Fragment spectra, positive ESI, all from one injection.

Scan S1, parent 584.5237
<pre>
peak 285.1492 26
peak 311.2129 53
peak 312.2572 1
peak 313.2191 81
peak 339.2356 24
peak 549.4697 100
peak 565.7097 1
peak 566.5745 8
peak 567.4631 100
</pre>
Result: Tentative composition C35H70NO5+. Elutes at 1322 s.

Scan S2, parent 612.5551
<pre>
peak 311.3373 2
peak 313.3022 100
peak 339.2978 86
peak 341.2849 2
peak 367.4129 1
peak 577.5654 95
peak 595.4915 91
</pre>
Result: Tentative composition C37H74NO5+. Some main peaks are unassigned, so the spectrum may be mixed. Elutes at 1390 s.

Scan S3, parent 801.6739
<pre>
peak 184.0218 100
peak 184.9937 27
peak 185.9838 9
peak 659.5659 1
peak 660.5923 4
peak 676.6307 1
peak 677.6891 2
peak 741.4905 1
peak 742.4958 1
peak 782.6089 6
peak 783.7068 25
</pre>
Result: Tentative composition C46H92N2O6P+. What was isolated is the M+2 isotope of that ion. Elutes at 1356 s.

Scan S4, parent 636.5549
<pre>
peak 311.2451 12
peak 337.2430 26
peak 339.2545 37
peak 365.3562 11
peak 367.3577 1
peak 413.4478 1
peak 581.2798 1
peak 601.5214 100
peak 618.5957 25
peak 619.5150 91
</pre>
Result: Tentative composition C39H74NO5+. Elutes at 1347 s.

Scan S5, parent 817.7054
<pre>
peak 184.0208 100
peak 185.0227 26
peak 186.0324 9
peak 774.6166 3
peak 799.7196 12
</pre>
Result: Tentative composition C47H96N2O6P+. What was isolated is the M+2 isotope of that ion. Elutes at 1410 s.

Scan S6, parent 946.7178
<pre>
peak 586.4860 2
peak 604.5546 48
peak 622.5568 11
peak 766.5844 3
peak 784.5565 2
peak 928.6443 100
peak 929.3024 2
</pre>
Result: The ion is C52H100NO13+. A better scan would help confirm this. Some main peaks are unassigned, so the spectrum may be mixed. Elutes at 1379 s.

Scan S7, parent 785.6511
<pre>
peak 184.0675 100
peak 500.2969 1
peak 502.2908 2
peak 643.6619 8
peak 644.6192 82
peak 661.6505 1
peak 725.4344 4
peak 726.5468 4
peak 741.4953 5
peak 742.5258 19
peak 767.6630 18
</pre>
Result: Tentative composition C45H90N2O6P+. A better scan would help confirm this. Elutes at 1337 s.

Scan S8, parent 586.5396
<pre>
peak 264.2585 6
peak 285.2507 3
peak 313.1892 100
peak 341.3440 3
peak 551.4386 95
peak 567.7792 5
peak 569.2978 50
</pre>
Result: Tentative composition C35H72NO5+. Some main peaks are unassigned, so the spectrum may be mixed. Elutes at 1387 s.

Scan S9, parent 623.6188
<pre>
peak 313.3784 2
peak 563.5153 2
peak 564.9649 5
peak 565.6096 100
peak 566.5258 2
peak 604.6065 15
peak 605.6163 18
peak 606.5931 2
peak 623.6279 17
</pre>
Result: Likely inorganic or metal-containing ion. Estimated probability 0.65. Elutes at 1365 s.

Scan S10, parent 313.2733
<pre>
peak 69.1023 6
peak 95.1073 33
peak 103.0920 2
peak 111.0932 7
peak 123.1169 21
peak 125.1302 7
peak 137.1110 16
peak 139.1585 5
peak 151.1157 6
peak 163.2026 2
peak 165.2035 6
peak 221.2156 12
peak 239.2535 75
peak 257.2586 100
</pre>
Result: Tentative composition C19H37O3+. A better scan would help confirm this. Some main peaks are unassigned, so the spectrum may be mixed. Elutes at 1390 s.

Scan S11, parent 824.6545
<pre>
peak 184.0170 73
peak 538.4540 2
peak 641.5539 4
peak 683.5764 63 C41H80O5P+
peak 764.6348 17 C46H87NO5P+ loss of C2H4O2
peak 765.6149 100 C46H86O6P+ loss of C2H5NO
</pre>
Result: Tentatively the lipid PC O-40:4 (C48H90NO7P, [M+H]+). A better scan would help confirm this. Estimated probability 0.60. Elutes at 1376 s.

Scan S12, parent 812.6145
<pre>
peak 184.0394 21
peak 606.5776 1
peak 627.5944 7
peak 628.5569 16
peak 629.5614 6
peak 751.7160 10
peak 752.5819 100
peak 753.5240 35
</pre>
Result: Tentative composition C46H87NO8P+. A better scan would help confirm this. Some main peaks are unassigned, so the spectrum may be mixed. Elutes at 1312 s.

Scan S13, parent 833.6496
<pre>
peak 146.9819 11 C2H5NaO4P+
peak 610.5928 3
peak 628.6024 2
peak 650.5848 100
peak 774.5768 29 C44H82NNaO6P+ loss of C3H9N
peak 833.6509 3 precursor
</pre>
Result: Probably SM 42:3;O2, C47H91N2O6P, as [M+Na]+. Estimated probability 0.82. Elutes at 1330 s.

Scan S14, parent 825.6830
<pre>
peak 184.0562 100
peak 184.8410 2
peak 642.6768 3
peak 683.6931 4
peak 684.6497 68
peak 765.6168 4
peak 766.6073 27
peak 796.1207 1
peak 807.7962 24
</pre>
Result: Tentative composition C48H94N2O6P+. A better scan would help confirm this. Some main peaks are unassigned, so the spectrum may be mixed. Elutes at 1367 s.

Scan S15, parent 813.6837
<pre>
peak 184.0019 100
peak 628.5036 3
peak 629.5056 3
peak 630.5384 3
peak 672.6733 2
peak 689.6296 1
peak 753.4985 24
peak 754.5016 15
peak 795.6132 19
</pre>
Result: Tentative composition C47H94N2O6P+. A better scan would help confirm this. Elutes at 1382 s.

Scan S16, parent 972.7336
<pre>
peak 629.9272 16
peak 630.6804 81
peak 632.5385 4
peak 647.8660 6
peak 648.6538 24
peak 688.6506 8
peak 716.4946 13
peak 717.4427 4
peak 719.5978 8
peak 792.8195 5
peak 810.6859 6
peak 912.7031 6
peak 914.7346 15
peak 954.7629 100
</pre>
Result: Tentative composition C54H102NO13+. A better scan would help confirm this. Elutes at 1377 s.

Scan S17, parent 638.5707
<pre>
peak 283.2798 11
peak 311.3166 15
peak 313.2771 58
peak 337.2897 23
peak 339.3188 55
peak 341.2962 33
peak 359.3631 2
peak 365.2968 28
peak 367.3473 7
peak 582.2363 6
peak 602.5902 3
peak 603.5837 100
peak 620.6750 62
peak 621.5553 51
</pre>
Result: Tentative composition C39H76NO5+. Some main peaks are unassigned, so the spectrum may be mixed. Elutes at 1407 s.

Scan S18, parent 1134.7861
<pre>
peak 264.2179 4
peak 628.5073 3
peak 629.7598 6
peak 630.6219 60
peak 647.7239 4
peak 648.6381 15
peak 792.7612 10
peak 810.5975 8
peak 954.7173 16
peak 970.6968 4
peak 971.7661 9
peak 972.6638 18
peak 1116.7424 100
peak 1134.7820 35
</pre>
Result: C60H112NO18+; most likely C60H111NO18 as [M+H]+. No structure assigned. Elutes at 1359 s.

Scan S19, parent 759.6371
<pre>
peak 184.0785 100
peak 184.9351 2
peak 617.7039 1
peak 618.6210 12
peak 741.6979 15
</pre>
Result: The ion is C43H88N2O6P+. Some main peaks are unassigned, so the spectrum may be mixed. Elutes at 1318 s.

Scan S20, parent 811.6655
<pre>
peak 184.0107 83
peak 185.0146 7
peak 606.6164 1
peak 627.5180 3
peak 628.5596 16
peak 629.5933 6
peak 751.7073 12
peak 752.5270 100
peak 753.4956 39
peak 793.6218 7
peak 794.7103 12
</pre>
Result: Tentative composition C47H92N2O6P+. A better scan would help confirm this. Some main peaks are unassigned, so the spectrum may be mixed. Elutes at 1326 s.

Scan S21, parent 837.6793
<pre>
peak 146.9820 23 C2H5NaO4P+
peak 632.6353 6 C42H82NO2+
peak 653.5916 1
peak 654.6166 100
peak 655.6315 2
peak 778.6085 63 C44H86NNaO6P+ loss of C3H9N
peak 779.6192 1
peak 837.6829 7 precursor
</pre>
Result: Probably SM 42:1;O2, C47H95N2O6P, as [M+Na]+. Estimated probability 0.83. Elutes at 1409 s.

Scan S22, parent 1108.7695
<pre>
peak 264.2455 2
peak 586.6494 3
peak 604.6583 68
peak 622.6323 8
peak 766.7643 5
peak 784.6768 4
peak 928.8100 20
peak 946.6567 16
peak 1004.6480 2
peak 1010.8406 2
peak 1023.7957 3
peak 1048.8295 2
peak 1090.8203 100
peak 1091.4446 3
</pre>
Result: Tentative composition C58H110NO18+. A better scan would help confirm this. Some main peaks are unassigned, so the spectrum may be mixed. Elutes at 1361 s.

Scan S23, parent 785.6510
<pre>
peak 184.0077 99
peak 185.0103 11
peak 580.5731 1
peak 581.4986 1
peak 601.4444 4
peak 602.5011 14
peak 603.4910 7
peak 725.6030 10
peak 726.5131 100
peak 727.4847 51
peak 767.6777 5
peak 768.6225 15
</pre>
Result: Tentative composition C45H90N2O6P+. Some main peaks are unassigned, so the spectrum may be mixed. Elutes at 1315 s.

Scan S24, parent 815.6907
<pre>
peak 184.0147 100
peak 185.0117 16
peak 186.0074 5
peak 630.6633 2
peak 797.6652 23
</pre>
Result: Tentative composition C47H94N2O6P+. What was isolated is the M+2 isotope of that ion. Elutes at 1403 s.

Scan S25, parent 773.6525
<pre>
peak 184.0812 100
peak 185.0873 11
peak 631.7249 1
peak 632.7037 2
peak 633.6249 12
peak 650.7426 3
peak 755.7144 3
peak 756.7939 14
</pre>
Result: Tentative composition C44H90N2O6P+. Elutes at 1359 s.

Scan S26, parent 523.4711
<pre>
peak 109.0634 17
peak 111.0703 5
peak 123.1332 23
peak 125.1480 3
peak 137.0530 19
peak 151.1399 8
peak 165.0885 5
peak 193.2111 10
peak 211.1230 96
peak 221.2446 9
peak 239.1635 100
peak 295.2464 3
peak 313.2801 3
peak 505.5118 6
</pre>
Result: The ion is C33H63O4+. A better scan would help confirm this. Elutes at 1315 s.

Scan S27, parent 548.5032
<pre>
peak 106.9241 3
peak 107.0490 100 C7H7O+
peak 121.0643 3
peak 123.1270 2
peak 149.0598 74 C9H9O2+
peak 163.1117 14 C11H15O+
peak 167.0708 10 C9H11O3+
peak 202.0858 3
peak 219.1730 5
peak 274.1993 2
peak 394.1591 3
peak 458.9930 3
peak 475.4386 3
peak 487.0486 3
</pre>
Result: Likely Irganox 1076, CCCCCCCCCCCCCCCCCCOC(=O)CCc1cc(C(C)(C)C)c(O)c(C(C)(C)C)c1 or a close isomer (C35H62O3, [M+NH4]+). Class: Fatty Acyls. Estimated probability 0.81. Elutes at 1397 s.
Candidates for C35H62O3 [M+NH4]+, with the chance of each: Irganox 1076, CCCCCCCCCCCCCCCCCCOC(=O)CCc1cc(C(C)(C)C)c(O)c(C(C)(C)C)c1, p=0.81; not listed, p=0.19

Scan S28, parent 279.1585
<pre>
peak 99.1084 1
peak 123.9925 1
peak 134.0504 1
peak 137.1477 1
peak 137.8551 1
peak 149.0233 100 C8H5O3+
peak 178.0827 1
peak 215.0621 1
peak 262.1795 6
</pre>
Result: C16H23O4+; most likely C16H22O4 as [M+H]+. No structure assigned. Class: Benzene and substituted derivatives. Estimated probability 0.83. Elutes at 1416 s.
Candidates for C16H22O4 [M+H]+, with the chance of each: Diisobutyl phthalate, CC(C)COC(=O)c1ccccc1C(=O)OCC(C)C, p=0.29; Dibutyl phthalate, CCCCOC(=O)c1ccccc1C(=O)OCCCC, p=0.07; Octyl hydrogen phthalate, CCCCCCCCOC(=O)c1ccccc1C(=O)O, p=0.06; MEHP, CCCCC(CC)COC(=O)c1ccccc1C(=O)O, p=0.05; not listed, p=0.53

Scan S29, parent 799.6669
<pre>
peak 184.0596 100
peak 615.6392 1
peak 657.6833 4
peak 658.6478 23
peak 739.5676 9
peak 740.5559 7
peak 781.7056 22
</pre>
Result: Tentative composition C46H92N2O6P+. A better scan would help confirm this. Elutes at 1351 s.

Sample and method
Species: Homo sapiens
Acquired on: LTQ Orbitrap Velos
This injection: strain: Huh7 cell line; treatment: Zika virus infection; method: positive ion mode lipidomics, LC-MS/MS; material: cultured cells (lipid extract); time: 24 h post infection
Title: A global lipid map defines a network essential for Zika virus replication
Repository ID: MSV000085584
